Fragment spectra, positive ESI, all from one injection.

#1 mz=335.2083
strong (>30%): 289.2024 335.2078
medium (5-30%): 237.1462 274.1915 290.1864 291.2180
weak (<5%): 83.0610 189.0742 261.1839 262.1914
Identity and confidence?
Precursor loses CH2O2 to 289.2024. Tentative formulas, best first: C17H27N4O3+ (score 0.86, explains 85%); C16H31O7+ (score 0.14, explains 36%). The first would be C17H26N4O3 as [M+H]+. Under C17H27N4O3+: fragments: 291.2180 C16H27N4O+, 290.1864 C16H24N3O2+, 289.2024 C16H25N4O+, 274.1915 C16H24N3O+, 262.1914 C15H24N3O+. tR 192 s.

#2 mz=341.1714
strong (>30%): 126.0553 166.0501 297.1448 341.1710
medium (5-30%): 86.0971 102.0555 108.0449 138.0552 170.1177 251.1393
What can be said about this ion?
Reads as metal adduct ion. tR 189 s.

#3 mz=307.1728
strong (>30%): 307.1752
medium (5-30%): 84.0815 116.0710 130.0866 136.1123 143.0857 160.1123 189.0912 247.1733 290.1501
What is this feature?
Fragments with one fitting formula: 143.0857 C11H11+, 136.1123 C9H14N+, 130.0866 C6H12NO2+, 116.0710 C5H10NO2+, 84.0815 C5H10N+. Often a marker: 84.0815 (lysine or pipecolate immonium); isomers are possible. Tentative formulas, best first: C13H24N4NaO3+ (score 0.14, explains 85%). tR 190 s.

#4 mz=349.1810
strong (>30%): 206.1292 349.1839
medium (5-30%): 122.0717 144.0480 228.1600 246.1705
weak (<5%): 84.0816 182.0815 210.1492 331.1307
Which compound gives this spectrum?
Fragments with one fitting formula: 84.0816 C5H10N+. tR 188 s.

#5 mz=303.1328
strong (>30%): 195.0919 [C13H11N2+] 285.1236 [C16H17N2O3+ (H2O lost)] 303.1349 [C16H19N2O4+ precursor]
medium (5-30%): 84.0814 [C5H10N+] 95.0610 [C5H7N2+] 207.0920 [C14H11N2+ (C2H8O4 lost)] 225.1025 [C14H13N2O+ (C2H6O3 lost)] 267.1130 [C16H15N2O2+ (2 H2O lost)]
weak (<5%): 129.1026 [C6H13N2O+] 257.0925 [C14H13N2O3+ (C2H6O lost)]
What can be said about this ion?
Likely formula C16H18N2O4 ([M+H]+, ion C16H19N2O4+). A better scan would help confirm this. tR 187 s.
Chance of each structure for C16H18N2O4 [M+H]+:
Aspergillspin B, OCC(O)C(O)CC(O)c1nccc2c1[nH]c1ccccc12, p=0.38
not listed, p=0.62

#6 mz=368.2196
strong (>30%): 368.2189 [C18H30N3O5+ precursor]
medium (5-30%): 84.0815 [C5H10N+] 152.0380 165.1026 [C9H13N2O+] 193.0976 [C10H13N2O2+] 211.1080 [C10H15N2O3+] 255.1343 [C12H19N2O4+] 304.1219 322.1323 324.1921 [C16H26N3O4+ (C2H4O lost)]
Best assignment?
Tentative composition C18H30N3O5+. tR 189 s.

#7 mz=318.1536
strong (>30%): 86.0243 [C3H4NO2+] 132.0295 [C4H6NO4+] 148.0041 318.1503
medium (5-30%): 86.0971 [C5H12N+] 170.0602 [C11H8NO+] 226.1439 [C12H20NO3+ (C2H4O4 lost)] 254.1388 [C13H20NO4+ (CH2O2 + H2O lost)] 258.1702 272.1487 [C13H22NO5+ (CH2O2 lost)]
Which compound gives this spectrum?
Likely formula C14H23NO7 ([M+H]+, ion C14H24NO7+). Likely class: Carboxylic acids and derivatives. A better scan would help confirm this. tR 193 s.

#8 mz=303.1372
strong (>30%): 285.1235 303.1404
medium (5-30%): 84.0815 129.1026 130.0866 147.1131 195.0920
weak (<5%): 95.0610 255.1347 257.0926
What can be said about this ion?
Precursor loses CH4S to 255.1347. Fragments with one fitting formula: 147.1131 C6H15N2O2+, 130.0866 C6H12NO2+, 129.1026 C6H13N2O+, 95.0610 C5H7N2+, 84.0815 C5H10N+. Often a marker: 84.0815 (lysine or pipecolate immonium); isomers are possible. tR 189 s.

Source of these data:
Organism or sample type: Mus musculus
Acquired on: Q Exactive
Study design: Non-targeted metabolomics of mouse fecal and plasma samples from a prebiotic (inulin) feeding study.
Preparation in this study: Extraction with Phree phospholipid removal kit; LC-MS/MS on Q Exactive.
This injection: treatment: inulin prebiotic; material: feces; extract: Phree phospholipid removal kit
Dataset: Plasma and Fecal Samples
